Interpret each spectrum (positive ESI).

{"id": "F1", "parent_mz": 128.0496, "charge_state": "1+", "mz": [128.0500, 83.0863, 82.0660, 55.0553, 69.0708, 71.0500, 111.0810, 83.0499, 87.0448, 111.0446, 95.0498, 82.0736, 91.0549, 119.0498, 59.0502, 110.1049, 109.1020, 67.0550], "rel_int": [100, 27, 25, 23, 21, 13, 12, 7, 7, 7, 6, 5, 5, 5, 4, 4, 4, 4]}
Best ion formula, uncertain: C9H6N+. This ion alone may not settle the call. Some main peaks are unassigned, so the spectrum may be mixed. Observed at 649 s.

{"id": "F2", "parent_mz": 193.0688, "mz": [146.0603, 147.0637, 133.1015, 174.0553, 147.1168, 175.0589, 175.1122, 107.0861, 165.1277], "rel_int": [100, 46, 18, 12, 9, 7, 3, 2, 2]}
[M+H]+ of C10H9NO3; best candidate, uncertain: (2-oxo-2,3-dihydro-1H-indol-3-yl)acetic acid, O=C(O)CC1C(O)=Nc2ccccc21. What was isolated is the M+1 isotope of that ion. (p = 0.70). Observed at 650 s.

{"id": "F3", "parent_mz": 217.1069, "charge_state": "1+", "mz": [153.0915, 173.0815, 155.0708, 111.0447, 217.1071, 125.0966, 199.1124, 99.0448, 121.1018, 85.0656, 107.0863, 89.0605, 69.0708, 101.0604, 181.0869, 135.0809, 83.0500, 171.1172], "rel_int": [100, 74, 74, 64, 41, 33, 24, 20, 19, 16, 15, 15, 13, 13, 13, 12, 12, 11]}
Neutral losses: 2 H2O to 181.0869, CH2O2 + H2O to 153.0915, C5H8O4 to 85.0656. Best ion formula, uncertain: C10H17O5+. A better scan would help confirm this. (p = 0.72). Observed at 651 s.

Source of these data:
Source given for the study: C57BL/6
Acquired on: Q-Exactive
Study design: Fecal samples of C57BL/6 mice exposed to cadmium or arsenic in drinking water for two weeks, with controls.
Method: nanoLC Q-Exactive positive DDA
Project: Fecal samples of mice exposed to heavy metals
